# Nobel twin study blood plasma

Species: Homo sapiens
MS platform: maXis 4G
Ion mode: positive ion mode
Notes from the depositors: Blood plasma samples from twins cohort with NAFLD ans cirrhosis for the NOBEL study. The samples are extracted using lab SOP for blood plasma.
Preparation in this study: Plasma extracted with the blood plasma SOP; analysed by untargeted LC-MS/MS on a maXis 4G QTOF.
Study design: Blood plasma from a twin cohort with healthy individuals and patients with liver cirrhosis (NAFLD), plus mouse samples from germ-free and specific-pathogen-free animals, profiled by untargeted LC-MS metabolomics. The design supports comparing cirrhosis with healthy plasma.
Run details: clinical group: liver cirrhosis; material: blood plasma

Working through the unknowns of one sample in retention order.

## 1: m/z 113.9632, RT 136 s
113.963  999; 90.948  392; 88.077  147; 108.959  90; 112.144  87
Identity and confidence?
Reads as iron adduct ion (FeC2H4NO+). A better scan would help confirm this. (p = 0.95)

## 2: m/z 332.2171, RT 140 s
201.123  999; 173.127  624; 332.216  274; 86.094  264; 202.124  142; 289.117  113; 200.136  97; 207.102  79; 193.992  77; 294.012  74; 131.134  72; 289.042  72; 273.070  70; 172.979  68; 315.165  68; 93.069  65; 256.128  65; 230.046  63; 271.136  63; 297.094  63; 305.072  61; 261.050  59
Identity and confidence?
Tentative composition C15H30N3O5+. (p = 0.55).
Structure candidates for C15H29N3O5 [M+H]+, most likely first: 15% Ser-Leu-Leu, CC(C)CC(NC(=O)C(CC(C)C)NC(=O)C(N)CO)C(=O)O; 9% Ser-Ile-Ile, CCC(C)C(NC(=O)C(NC(=O)C(N)CO)C(C)CC)C(=O)O; 7% Ser-Leu-Ile, CCC(C)C(NC(=O)C(CC(C)C)NC(=O)C(N)CO)C(=O)O; 6% Ser-Ile-Leu, CCC(C)C(NC(=O)C(N)CO)C(=O)NC(CC(C)C)C(=O)O; 5% Thr-Val-Leu, CC(C)CC(NC(=O)C(NC(=O)C(N)C(C)O)C(C)C)C(=O)O; 58% not listed

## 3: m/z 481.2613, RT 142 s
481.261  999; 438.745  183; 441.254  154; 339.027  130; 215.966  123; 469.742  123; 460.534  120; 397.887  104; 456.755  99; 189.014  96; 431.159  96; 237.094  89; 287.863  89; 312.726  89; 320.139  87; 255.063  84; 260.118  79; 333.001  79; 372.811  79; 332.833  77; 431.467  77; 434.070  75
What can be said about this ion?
Tentative composition C20H42NaO11+. Another ion of the same compound would help confirm this.

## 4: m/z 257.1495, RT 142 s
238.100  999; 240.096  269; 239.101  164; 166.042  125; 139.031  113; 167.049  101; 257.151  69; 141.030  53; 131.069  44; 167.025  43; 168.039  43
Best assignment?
Tentative composition C12H21N2O4+. A better scan would help confirm this. Much of the strong signal is not assigned to this ion.

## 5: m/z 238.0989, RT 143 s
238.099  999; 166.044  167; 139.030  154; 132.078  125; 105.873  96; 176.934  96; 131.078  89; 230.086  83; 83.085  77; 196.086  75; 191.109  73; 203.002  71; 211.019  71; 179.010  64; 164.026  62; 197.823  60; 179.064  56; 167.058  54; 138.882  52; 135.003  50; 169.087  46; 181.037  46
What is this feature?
The ion is C13H17ClNO+. A better scan would help confirm this.

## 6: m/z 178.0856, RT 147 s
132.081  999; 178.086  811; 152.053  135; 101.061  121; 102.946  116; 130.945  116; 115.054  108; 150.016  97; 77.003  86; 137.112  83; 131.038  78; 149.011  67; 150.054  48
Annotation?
Mass differences fit CH2O2 to 132.081. Ion C10H12NO2+, likely [M+H]+ of C10H11NO2; structure open. A better scan would help confirm this. (p = 0.87).
Structure candidates for C10H11NO2 [M+H]+, most likely first: 36% 1,2,3,4-tetrahydroquinoline-2-carboxylic acid, O=C(O)C1CCc2ccccc2N1; 4% 1,2,3,4-tetrahydroquinolin-2-yl formate, O=COC1CCc2ccccc2N1; 60% not listed

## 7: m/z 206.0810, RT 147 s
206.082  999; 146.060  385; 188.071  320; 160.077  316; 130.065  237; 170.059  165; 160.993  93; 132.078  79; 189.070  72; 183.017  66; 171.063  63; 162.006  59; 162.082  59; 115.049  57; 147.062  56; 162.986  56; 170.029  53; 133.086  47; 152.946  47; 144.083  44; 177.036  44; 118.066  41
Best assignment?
Mass differences fit H2O to 188.071, 2 H2O to 170.059, C2H4O2 to 146.060. Likely Indolelactic acid, O=C(O)C(O)Cc1c[nH]c2ccccc12 or a close isomer (C11H11NO3, [M+H]+).

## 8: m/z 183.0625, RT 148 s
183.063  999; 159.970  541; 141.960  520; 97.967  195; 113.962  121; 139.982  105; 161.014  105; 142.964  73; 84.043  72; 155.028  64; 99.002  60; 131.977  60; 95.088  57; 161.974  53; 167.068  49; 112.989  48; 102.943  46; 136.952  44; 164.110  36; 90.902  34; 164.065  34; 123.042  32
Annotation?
Reads as inorganic or metal-containing ion. A better scan would help confirm this. (p = 0.78)
